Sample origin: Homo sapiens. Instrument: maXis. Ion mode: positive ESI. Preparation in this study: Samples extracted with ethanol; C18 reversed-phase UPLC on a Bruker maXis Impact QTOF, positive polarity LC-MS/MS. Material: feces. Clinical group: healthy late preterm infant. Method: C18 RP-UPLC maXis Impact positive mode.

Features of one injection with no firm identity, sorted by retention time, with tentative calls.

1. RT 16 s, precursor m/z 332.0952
114.066 : 5.1%; 143.032 : 12.8% (C4H8NaO4+); 149.059 : 9.4%; 176.031 : 5.1%; 184.046 : 9.0% (C4H10NO7+); 202.056 : 7.6% (C4H12NO8+); 210.074 : 5.8% (C8H13NNaO4+); 211.058 : 10.3%; 226.068 : 26.7% (C8H13NNaO5+); 228.085 : 16.2% (C8H15NNaO5+); 234.073 : 6.4%; 236.053 : 7.0%; 242.102 : 4.2%; 244.078 : 9.5% (C8H15NNaO6+ (C3H4O3 lost)); 252.084 : 14.8% (C10H15NNaO5+ (CH4O4 lost)); 270.094 : 8.6% (C10H17NNaO6+ (CH2O3 lost)); 272.075 : 14.8% (C9H15NNaO7+ (C2H4O2 lost)); 296.073 : 28.7%; 314.085 : 100.0% (C11H17NNaO8+ (H2O lost)); 315.087 : 11.3%; 332.096 : 34.4% (C11H19NNaO9+ precursor)
Call: [M+Na]+ of C11H19NO9; best candidate, uncertain: N-acetylneuraminate, CC(=O)NC1C(O)CC(O)(C(=O)O)OC1C(O)C(O)CO. Confidence 0.64.
Candidates for C11H19NO9 [M+Na]+, with the chance of each: N-acetylneuraminate, CC(=O)NC1C(O)CC(O)(C(=O)O)OC1C(O)C(O)CO 64%; CC(=O)NC1CC(O)(C(=O)O)OC(C(O)C(O)CO)C1O 3%; other 33%

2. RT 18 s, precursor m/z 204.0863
80.050 : 4.5% (C5H6N+); 81.035 : 4.9% (C5H5O+); 84.045 : 30.8% (C4H6NO+); 96.044 : 53.9% (C5H6NO+); 97.029 : 9.2% (C5H5O2+); 98.060 : 19.1% (C5H8NO+); 100.075 : 6.8% (C5H10NO+); 102.092 : 4.7% (C5H12NO+); 108.045 : 5.3% (C6H6NO+ (C2H8O4 lost)); 109.027 : 15.5% (C6H5O2+ (C2H9NO3 lost)); 114.055 : 4.2% (C5H8NO2+ (C3H6O3 lost)); 126.055 : 31.8% (C6H8NO2+ (C2H6O3 lost)); 138.055 : 100.0% (C7H8NO2+ (CH6O3 lost)); 139.059 : 6.3%; 144.065 : 50.9% (C6H10NO3+ (C2H4O2 lost))
Call: Ion formula probably C8H14NO5+. This scan alone may not settle the call. Confidence 0.62.

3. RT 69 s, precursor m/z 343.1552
105.034 : 100.0% (C7H5O+); 106.037 : 4.3%; 163.052 : 6.1%; 163.076 : 91.9% (C10H11O2+); 164.079 : 7.8%; 181.083 : 13.8%; 183.099 : 11.7%
Call: [M+H]+ of C20H22O5; best candidate, uncertain: Di(propylene glycol) dibenzoate, CC(COCC(C)OC(=O)c1ccccc1)OC(=O)c1ccccc1. Class: Benzene and substituted derivatives. Confidence 0.60.
Candidates for C20H22O5 [M+H]+, with the chance of each: Di(propylene glycol) dibenzoate, CC(COCC(C)OC(=O)c1ccccc1)OC(=O)c1ccccc1 60%; 2-(2-benzoyloxypropoxy)propyl benzoate, CC(COC(=O)c1ccccc1)OCC(C)OC(=O)c1ccccc1 11%; 3-(3-benzoyloxypropoxy)propyl benzoate, O=C(OCCCOCCCOC(=O)c1ccccc1)c1ccccc1 10%; 2-(1-benzoyloxypropan-2-yloxy)propyl benzoate, CC(COC(=O)c1ccccc1)OC(C)COC(=O)c1ccccc1 9%; other 10%

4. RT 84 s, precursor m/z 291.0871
119.050 : 7.9% (C8H7O+); 123.045 : 50.5% (C7H7O2+); 124.049 : 9.7%; 139.039 : 100.0% (C7H7O3+); 147.045 : 22.2% (C9H7O2+); 161.058 : 15.9% (C10H9O2+); 165.051 : 5.3%; 169.048 : 4.9%; 174.031 : 5.7%; 179.072 : 10.3% (C10H11O3+); 181.048 : 6.0%; 207.065 : 12.8% (C11H11O4+ (C4H4O2 lost)); 215.022 : 5.7%; 243.059 : 5.1%; 259.116 : 11.6%
Call: Likely epicatechin, Oc1cc(O)c2c(c1)OC(c1ccc(O)c(O)c1)C(O)C2 (C15H14O6, [M+H]+). Confidence 0.82.
Candidates for C15H14O6 [M+H]+, with the chance of each: epicatechin, Oc1cc(O)c2c(c1)OC(c1ccc(O)c(O)c1)C(O)C2 82%; other 18%

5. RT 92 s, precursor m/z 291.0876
95.050 : 4.9% (C6H7O+); 119.051 : 6.4% (C8H7O+); 123.044 : 59.9% (C7H7O2+); 124.050 : 5.8%; 139.040 : 100.0% (C7H7O3+); 140.042 : 9.2%; 143.050 : 5.1% (C10H7O+); 147.044 : 33.1% (C9H7O2+); 161.061 : 13.5% (C10H9O2+); 165.057 : 7.2%; 177.054 : 5.9% (C10H9O3+); 179.070 : 11.1% (C10H11O3+); 189.054 : 5.2% (C11H9O3+); 207.064 : 10.1% (C11H11O4+ (C4H4O2 lost))
Call: Likely epicatechin, Oc1cc(O)c2c(c1)OC(c1ccc(O)c(O)c1)C(O)C2 (C15H14O6, [M+H]+). Class: Flavonoids. Confidence 0.83.
Candidates for C15H14O6 [M+H]+, with the chance of each: epicatechin, Oc1cc(O)c2c(c1)OC(c1ccc(O)c(O)c1)C(O)C2 83%; other 17%

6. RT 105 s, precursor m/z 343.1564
105.034 : 94.3% (C7H5O+); 106.038 : 9.4%; 163.076 : 100.0% (C10H11O2+); 164.081 : 10.8%; 215.024 : 4.6%
Call: [M+H]+ of C20H22O5; best candidate, uncertain: Di(propylene glycol) dibenzoate, CC(COCC(C)OC(=O)c1ccccc1)OC(=O)c1ccccc1. Confidence 0.61.
Candidates for C20H22O5 [M+H]+, with the chance of each: Di(propylene glycol) dibenzoate, CC(COCC(C)OC(=O)c1ccccc1)OC(=O)c1ccccc1 61%; 2-(2-benzoyloxypropoxy)propyl benzoate, CC(COC(=O)c1ccccc1)OCC(C)OC(=O)c1ccccc1 11%; 3-(3-benzoyloxypropoxy)propyl benzoate, O=C(OCCCOCCCOC(=O)c1ccccc1)c1ccccc1 10%; 2-(1-benzoyloxypropan-2-yloxy)propyl benzoate, CC(COC(=O)c1ccccc1)OC(C)COC(=O)c1ccccc1 9%; other 9%

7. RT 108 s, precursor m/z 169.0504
68.999 : 12.3% (C3HO2+); 84.961 : 11.0%; 111.008 : 100.0% (C5H3O3+ (C3H6O lost)); 124.015 : 6.8%; 126.031 : 32.3%; 141.055 : 26.7% (C7H9O3+ (CO lost))
Call: [M+H]+ of C8H8O4; best candidate, uncertain: 2,6-Dimethoxyquinone, COC1=CC(=O)C=C(OC)C1=O. Confidence 0.60.
Candidates for C8H8O4 [M+H]+, with the chance of each: 2,6-Dimethoxyquinone, COC1=CC(=O)C=C(OC)C1=O 60%; 2,5-Dimethoxy-1,4-benzoquinone, COC1=CC(=O)C(OC)=CC1=O 14%; 4,5-dimethoxycyclohexa-3,5-diene-1,2-dione, COC1=CC(=O)C(=O)C=C1OC 5%; 3,5-dimethoxycyclohexa-3,5-diene-1,2-dione, COC1=CC(=O)C(=O)C(OC)=C1 4%; other 17%

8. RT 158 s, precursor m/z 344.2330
89.062 : 68.7% (C4H9O2+); 95.050 : 4.4% (C6H7O+); 105.035 : 100.0% (C7H5O+); 106.037 : 7.1%; 133.088 : 43.6% (C6H13O3+); 134.090 : 7.5%; 163.078 : 97.0%; 164.083 : 13.6%; 177.114 : 18.4% (C8H17O4+); 327.208 : 10.4%
Call: Likely heptaethylene glycol, OCCOCCOCCOCCOCCOCCOCCO (C14H30O8, [M+NH4]+). Confidence 0.89.
Candidates for C14H30O8 [M+NH4]+, with the chance of each: heptaethylene glycol, OCCOCCOCCOCCOCCOCCOCCO 89%; other 11%

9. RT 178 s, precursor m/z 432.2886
87.047 : 5.1%; 89.062 : 84.7%; 90.066 : 6.0%; 107.074 : 4.1%; 133.088 : 100.0%; 134.093 : 5.9%; 177.115 : 33.8%; 221.143 : 7.6%; 249.070 : 5.0%; 371.233 : 4.5% (C22H31N2O3+ (C2H7NO lost)); 415.262 : 17.9% (C24H35N2O4+ (NH3 lost))
Call: Ion formula probably C24H38N3O4+. This scan alone may not settle the call. Confidence 0.74.

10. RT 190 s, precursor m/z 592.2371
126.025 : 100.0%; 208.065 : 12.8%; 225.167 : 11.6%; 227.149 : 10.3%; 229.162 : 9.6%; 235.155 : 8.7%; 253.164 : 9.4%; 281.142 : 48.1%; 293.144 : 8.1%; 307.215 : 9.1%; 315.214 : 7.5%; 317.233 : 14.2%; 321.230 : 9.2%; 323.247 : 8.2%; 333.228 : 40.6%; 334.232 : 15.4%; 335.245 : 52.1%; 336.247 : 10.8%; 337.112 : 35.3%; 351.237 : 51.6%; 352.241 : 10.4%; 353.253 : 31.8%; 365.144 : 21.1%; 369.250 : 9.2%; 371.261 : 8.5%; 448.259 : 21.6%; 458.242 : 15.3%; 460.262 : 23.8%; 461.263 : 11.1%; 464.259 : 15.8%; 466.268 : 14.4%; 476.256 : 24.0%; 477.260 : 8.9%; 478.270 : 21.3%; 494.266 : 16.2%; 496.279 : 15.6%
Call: Ion formula probably C27H39NNaO12+. Another ion of the same compound would help confirm this.

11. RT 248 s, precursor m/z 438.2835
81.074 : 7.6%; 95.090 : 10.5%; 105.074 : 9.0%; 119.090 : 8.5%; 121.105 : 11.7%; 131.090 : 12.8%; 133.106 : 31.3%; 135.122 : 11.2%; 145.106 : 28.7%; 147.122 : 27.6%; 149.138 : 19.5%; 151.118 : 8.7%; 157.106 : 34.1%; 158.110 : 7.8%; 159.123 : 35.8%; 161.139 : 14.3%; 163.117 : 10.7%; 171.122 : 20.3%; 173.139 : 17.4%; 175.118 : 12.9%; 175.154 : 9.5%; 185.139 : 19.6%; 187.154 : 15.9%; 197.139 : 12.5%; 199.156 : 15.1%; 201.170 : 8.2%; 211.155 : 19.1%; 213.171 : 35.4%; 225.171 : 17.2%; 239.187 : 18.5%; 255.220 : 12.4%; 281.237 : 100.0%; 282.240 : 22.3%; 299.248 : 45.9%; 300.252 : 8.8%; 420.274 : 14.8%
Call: Ion formula probably C22H41NNaO6+. Another ion of the same compound would help confirm this.

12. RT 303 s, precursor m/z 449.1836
93.072 : 1.2% (C7H9+); 95.084 : 1.3%; 123.080 : 1.2%; 135.080 : 1.4%; 139.112 : 3.9% (C9H15O+); 149.099 : 1.8%; 161.134 : 1.1% (C12H17+); 189.116 : 2.0%; 197.156 : 1.4% (C12H21O2+); 203.129 : 1.9% (C10H19O4+); 227.130 : 2.4% (C12H19O4+); 233.081 : 2.8%; 241.147 : 3.3% (C13H21O4+); 245.141 : 3.4% (C12H21O5+); 257.103 : 1.4%; 259.157 : 4.3% (C13H23O5+); 333.098 : 26.5% (C15H18NaO7+); 334.104 : 4.1%; 411.243 : 1.7%; 446.251 : 2.5%; 447.239 : 3.3%; 447.287 : 1.5%; 449.184 : 100.0% (C21H30NaO9+ precursor)
Call: Ion formula probably C21H30NaO9+. This scan alone may not settle the call. Confidence 0.78.

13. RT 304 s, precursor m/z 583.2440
95.050 : 6.8% (C6H7O+); 117.071 : 6.0% (C9H9+); 143.087 : 17.2% (C11H11+); 144.089 : 5.0%; 147.081 : 3.0% (C10H11O+); 157.102 : 5.3% (C12H13+); 159.119 : 7.0% (C12H15+); 183.118 : 6.1% (C14H15+); 201.130 : 27.9% (C14H17O+); 202.132 : 6.5%; 219.139 : 3.2%; 223.111 : 3.4%; 253.196 : 3.0%; 261.153 : 5.8%; 267.160 : 4.0%; 283.135 : 6.9% (C18H19O3+); 337.109 : 3.1% (C11H22NaO10+); 343.155 : 12.6% (C18H24NaO5+); 344.158 : 3.0%; 403.178 : 24.7% (C20H28NaO7+); 404.179 : 4.9%; 463.199 : 46.6%; 464.201 : 10.2%; 523.223 : 74.0%; 524.225 : 19.1%; 525.226 : 4.6%; 581.272 : 4.2%; 583.243 : 100.0% (C26H40NaO13+ precursor)
Call: Ion formula probably C26H40NaO13+. This scan alone may not settle the call. Confidence 0.67.

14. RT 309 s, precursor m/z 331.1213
105.035 : 28.3% (C7H5O+); 121.030 : 68.0% (C7H5O2+); 122.033 : 4.9%; 149.061 : 100.0% (C9H9O2+); 150.065 : 11.2%; 165.056 : 66.7% (C9H9O3+); 166.059 : 8.2%
Call: Ion C18H19O6+, likely [M+H]+ of C18H18O6; structure open. This scan alone may not settle the call. Confidence 0.84.
Candidates for C18H18O6 [M+H]+, with the chance of each: O=C(OCCOCCOC(=O)c1ccc(O)cc1)c1ccccc1 (in silico) 14%; O=C(OCCOCCOC(=O)c1ccccc1O)c1ccccc1 (in silico) 5%; other 81%

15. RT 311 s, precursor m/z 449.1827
105.034 : 16.5% (C7H5O+); 105.071 : 3.3% (C8H9+); 107.088 : 3.3% (C8H11+); 109.101 : 3.3% (C8H13+); 147.120 : 4.3%; 149.026 : 9.2%; 149.061 : 53.3% (C9H9O2+); 150.066 : 7.8%; 161.137 : 4.8%; 163.077 : 4.7% (C10H11O2+); 167.110 : 4.9%; 187.148 : 3.3%; 197.136 : 3.4%; 212.203 : 9.2%; 229.039 : 3.2%; 229.070 : 18.0%; 245.137 : 4.3%; 255.213 : 3.3%; 261.110 : 4.6% (C13H18NaO4+); 261.148 : 8.9%; 327.146 : 23.0%; 337.028 : 17.1%; 393.089 : 11.6%; 394.090 : 5.4%; 415.192 : 7.7%; 446.328 : 3.7%; 447.162 : 3.3%; 447.242 : 11.8%; 449.184 : 100.0% (C21H30NaO9+ precursor)
Call: Ion formula probably C21H30NaO9+. This scan alone may not settle the call. Confidence 0.79.
